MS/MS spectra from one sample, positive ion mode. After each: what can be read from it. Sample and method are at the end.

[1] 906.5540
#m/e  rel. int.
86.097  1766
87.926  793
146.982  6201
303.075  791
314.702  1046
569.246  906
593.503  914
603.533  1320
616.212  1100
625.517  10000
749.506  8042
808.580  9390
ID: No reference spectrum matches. No formula scored well. Precursor loses H3PO4 to 808.580. Small ions: 86.097 C5H12N+. Possible markers: 86.097 (leucine or isoleucine immonium).

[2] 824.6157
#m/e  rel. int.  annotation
184.073  10000  C5H15NO4P+
ID: Ion C47H87NO8P+, likely [M+H]+ of C47H86NO8P; structure open.

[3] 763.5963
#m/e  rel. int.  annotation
102.128  2666  C6H16N+
184.073  10000  C5H15NO4P+
185.077  3335
186.078  2301
763.592  503  C41H84N2O8P+ precursor
ID: Tentative composition C41H84N2O8P+.

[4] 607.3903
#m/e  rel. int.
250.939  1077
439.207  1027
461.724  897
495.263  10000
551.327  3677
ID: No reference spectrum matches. Tentative formulas, best first: C40H51N2O3+ (score 0.19, explains 63%). Precursor loses C4H8 to 551.327.

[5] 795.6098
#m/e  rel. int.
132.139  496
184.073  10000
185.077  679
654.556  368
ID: Likely the lipid PC O-38:5 (C46H84NO7P, [M+H]+). The selected precursor is its M+1 isotope peak.

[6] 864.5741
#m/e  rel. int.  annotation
103.034  637
160.880  671
184.073  7163
207.998  10000  C3H8NNaO6P+
226.012  649
560.033  779
679.561  916
837.865  760
ID: Likely the lipid PS 40:3 (C46H84NO10P, [M+Na]+).

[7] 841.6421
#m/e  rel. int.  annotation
92.059  552
113.852  562
136.029  514
184.073  10000  C5H15NO4P+
184.806  568
185.077  2834
186.078  2512
385.344  591  C22H45N2O3+
559.609  629
643.063  675
657.578  800
841.640  765  C47H90N2O8P+ precursor
ID: Tentative composition C47H90N2O8P+. This ion alone may not settle the call.

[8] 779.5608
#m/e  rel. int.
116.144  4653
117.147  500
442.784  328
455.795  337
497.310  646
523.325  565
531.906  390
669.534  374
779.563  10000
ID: Tentative composition C45H80O8P+. This ion alone may not settle the call.

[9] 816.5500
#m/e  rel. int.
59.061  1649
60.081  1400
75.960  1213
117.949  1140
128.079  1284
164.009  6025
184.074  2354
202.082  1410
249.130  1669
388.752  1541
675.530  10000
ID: Composition C45H80NNaO8P+; not identified further. This ion alone may not settle the call.

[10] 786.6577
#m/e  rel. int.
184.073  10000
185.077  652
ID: Likely the lipid SM 40:2;O2 (C45H89N2O6P, [M+H]+). The selected precursor is its M+1 isotope peak.

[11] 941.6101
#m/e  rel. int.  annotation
69.049  615
145.089  689
273.270  691
283.019  10000  C6H13NaO9P+
671.661  754
742.265  682
ID: Likely the lipid PI 40:2 (C49H91O13P, [M+Na]+).

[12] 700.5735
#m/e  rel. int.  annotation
69.070  503  C5H9+
81.070  508  C6H9+
83.085  353
95.086  370
121.101  1138  C9H13+
135.117  395
219.211  450  C16H27+
237.222  976  C16H29O+
294.316  358
307.299  362
311.258  10000  C19H35O3+
339.289  3560  C21H39O3+
364.260  1035  C22H36O4+•
392.293  3691
ID: Tentative composition C40H78NO8+.

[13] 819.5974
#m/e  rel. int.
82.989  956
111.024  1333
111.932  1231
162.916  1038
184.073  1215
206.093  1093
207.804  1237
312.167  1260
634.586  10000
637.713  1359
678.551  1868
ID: Tentative composition C44H85NO10P+. The selected precursor is its M+1 isotope peak.

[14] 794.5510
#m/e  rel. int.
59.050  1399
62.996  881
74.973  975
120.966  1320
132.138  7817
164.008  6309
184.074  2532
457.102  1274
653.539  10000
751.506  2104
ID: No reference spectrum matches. No formula scored well. Small ions: 132.138 C7H18NO+, 59.050 C3H7O+.

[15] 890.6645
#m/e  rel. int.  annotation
87.926  430
184.074  10000  C5H15NO4P+
406.159  517
641.829  510
ID: Ion C52H93NO8P+, likely [M+H]+ of C52H92NO8P; structure open.

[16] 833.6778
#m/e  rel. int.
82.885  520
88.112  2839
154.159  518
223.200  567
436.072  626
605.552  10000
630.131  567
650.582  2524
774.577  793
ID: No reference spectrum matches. No formula scored well. Small ions: 154.159 C10H20N+, 88.112 C5H14N+.

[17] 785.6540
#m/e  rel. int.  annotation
184.073  10000  C5H15NO4P+
ID: Likely the lipid SM 40:2;O2 (C45H89N2O6P, [M+H]+).

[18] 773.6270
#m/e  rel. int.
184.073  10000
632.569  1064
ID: Likely the lipid PC O-36:2 (C44H86NO7P, [M+H]+). The selected precursor is its M+1 isotope peak.

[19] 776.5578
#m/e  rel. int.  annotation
120.966  1470
145.997  415  C2H6NNaO3P+
164.008  3865  C2H8NNaO4P+
184.074  10000
185.077  1125
186.078  561
307.301  952  C21H39O+
465.239  1051  C23H39NaO6P+
613.554  495
635.540  2314
733.515  5015  C41H75NaO7P+ (C2H5N lost)
776.554  3181  C43H80NNaO7P+ precursor
ID: Composition C43H80NNaO7P+; not identified further. This ion alone may not settle the call.

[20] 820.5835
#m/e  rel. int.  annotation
66.061  919
120.966  1541
164.009  7632  C2H8NNaO4P+
204.176  964
225.194  1038
237.249  1050
453.655  1259
548.552  1088
657.579  1841  C41H78NaO4+
679.562  10000  C43H76NaO4+
777.532  2330
820.576  2462  C45H84NNaO8P+ precursor
ID: Ion C45H84NNaO8P+, likely [M+Na]+ of C45H84NO8P; structure open. Class: Glycerophospholipids.

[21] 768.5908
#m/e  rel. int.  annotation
88.112  1938  C5H14N+
94.038  959
149.195  1052
149.910  1334
179.983  2164
226.030  1028
306.803  1136
377.305  10000  C24H41O3+
391.318  2478
392.294  2036
599.021  1213
ID: Tentative composition C44H83NO7P+. This ion alone may not settle the call.

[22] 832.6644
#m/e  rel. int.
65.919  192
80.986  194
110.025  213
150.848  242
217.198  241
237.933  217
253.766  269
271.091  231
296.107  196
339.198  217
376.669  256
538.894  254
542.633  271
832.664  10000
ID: Composition C48H91NNaO8+; not identified further. This ion alone may not settle the call.

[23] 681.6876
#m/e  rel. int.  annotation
80.208  314
88.112  10000  C5H14N+
157.146  309
ID: Tentative composition C43H89N2O3+.

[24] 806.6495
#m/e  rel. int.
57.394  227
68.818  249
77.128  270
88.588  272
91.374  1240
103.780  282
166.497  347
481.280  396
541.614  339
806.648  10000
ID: Composition C46H89NNaO8+; not identified further. This ion alone may not settle the call.

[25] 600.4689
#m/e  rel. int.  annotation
76.945  631
89.060  7188  C4H9O2+
133.086  8364  C6H13O3+
177.112  4189  C8H17O4+
284.888  3096
357.010  736
382.889  684
386.838  6172
404.848  10000
415.254  3501  C18H39O10+
ID: Likely Polidocanol, CCCCCCCCCCCCOCCOCCOCCOCCOCCOCCOCCOCCOCCO or a close isomer (C30H62O10, [M+NH4]+). Class: Organooxygen compounds.
Chance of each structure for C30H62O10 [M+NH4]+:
- Polidocanol, CCCCCCCCCCCCOCCOCCOCCOCCOCCOCCOCCOCCOCCO: 0.88
- not listed: 0.12

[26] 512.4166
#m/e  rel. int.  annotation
78.094  702
89.060  7673  C4H9O2+
100.130  748
111.044  722  C6H7O2+
133.086  10000  C6H13O3+
138.055  5940
168.066  4186  C8H10NO3+
177.112  3372  C8H17O4+
204.088  1385  C8H14NO5+
256.262  1167
283.263  3136
327.201  7321  C14H31O8+
426.458  871
467.119  813
ID: Tentative composition C26H58NO8+.

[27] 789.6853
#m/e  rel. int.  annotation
184.073  10000  C5H15NO4P+
ID: Ion C45H94N2O6P+, likely [M+H]+ of C45H93N2O6P; structure open. Class: Sphingolipids.

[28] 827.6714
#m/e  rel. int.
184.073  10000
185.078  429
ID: Likely the lipid PC O-40:3 (C48H92NO7P, [M+H]+). The selected precursor is its M+1 isotope peak.

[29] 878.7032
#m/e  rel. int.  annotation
61.556  374
84.760  385
91.374  2124
121.820  357
139.420  367
142.473  368
184.074  10000  C5H15NO4P+
187.689  391
275.128  440  C16H19O4+
322.327  449
ID: Tentative composition C52H97NO7P+.

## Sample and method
Organism or sample type: Homo sapiens
MS platform: Thermo Q Exactive Orbitrap
Genotype: THEM6 knockout 2 (CRISPR)
Strain: 22Rv1
Material: prostate cancer cells
Extract: butanol-methanol 1:1
Sample: chromatography: Reversed phase; Acquity CSH C18 (100 x 2.1mm, 1.7um); condition: 22rv1_T6_KO2
Project: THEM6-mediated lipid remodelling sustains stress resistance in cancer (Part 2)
